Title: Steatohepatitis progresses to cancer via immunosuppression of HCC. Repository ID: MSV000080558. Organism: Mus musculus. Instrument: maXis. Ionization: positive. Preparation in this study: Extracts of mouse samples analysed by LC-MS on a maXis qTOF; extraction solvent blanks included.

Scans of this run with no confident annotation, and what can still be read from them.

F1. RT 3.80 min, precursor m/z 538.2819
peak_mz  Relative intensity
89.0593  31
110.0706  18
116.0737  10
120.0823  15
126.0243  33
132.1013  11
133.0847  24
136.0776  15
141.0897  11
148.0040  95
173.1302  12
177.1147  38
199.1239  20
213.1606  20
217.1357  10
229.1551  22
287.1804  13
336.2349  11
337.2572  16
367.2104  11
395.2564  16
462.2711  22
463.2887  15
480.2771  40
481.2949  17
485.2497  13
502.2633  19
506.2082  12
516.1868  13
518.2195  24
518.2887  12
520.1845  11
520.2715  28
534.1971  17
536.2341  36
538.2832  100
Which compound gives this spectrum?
Best ion formula, uncertain: C26H45NNaO7S+. Class: Steroids and steroid derivatives.
Assigned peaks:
538.2832 = C26H45NNaO7S+ (precursor)
520.2715 = C26H43NNaO6S+ (H2O lost)
463.2887 = C25H44NaO4S+ (CHNO3 lost)
462.2711 = C26H40NO4S+ (H5NaO3 lost)
229.1551 = C14H22NaO+
132.1013 = C6H14NO2+
120.0823 = C8H10N+

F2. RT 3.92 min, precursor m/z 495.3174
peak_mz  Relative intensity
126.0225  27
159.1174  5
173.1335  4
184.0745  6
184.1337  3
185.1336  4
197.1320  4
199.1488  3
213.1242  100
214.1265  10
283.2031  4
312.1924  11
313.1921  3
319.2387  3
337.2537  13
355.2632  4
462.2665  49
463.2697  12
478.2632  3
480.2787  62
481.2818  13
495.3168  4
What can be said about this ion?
Best ion formula, uncertain: C25H43N4O6+.
Assigned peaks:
495.3168 = C25H43N4O6+ (precursor)
312.1924 = C15H26N3O4+
213.1242 = C10H17N2O3+
173.1335 = C13H17+
159.1174 = C12H15+

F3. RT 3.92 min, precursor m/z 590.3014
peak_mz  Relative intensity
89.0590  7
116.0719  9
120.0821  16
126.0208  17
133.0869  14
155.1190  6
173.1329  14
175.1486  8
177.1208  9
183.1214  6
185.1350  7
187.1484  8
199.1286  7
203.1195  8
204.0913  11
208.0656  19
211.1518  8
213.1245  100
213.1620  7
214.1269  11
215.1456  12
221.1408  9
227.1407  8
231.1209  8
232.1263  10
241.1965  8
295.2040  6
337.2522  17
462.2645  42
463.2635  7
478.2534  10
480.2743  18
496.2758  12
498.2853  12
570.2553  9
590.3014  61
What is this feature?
C29H44N5O6S+; most likely C29H43N5O6S as [M+H]+. No structure assigned. Class: Polypeptides. A better scan would help confirm this.
Assigned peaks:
590.3014 = C29H44N5O6S+ (precursor)
227.1407 = C11H19N2O3+
213.1245 = C10H17N2O3+
211.1518 = C13H23S+
204.0913 = C6H14N5OS+
199.1286 = C10H19N2S+
187.1484 = C14H19+
185.1350 = C11H21S+
183.1214 = C11H19S+
175.1486 = C13H19+
173.1329 = C13H17+
155.1190 = C8H15N2O+
126.0208 = C2H8NO3S+
120.0821 = C8H10N+
116.0719 = C5H10NO2+
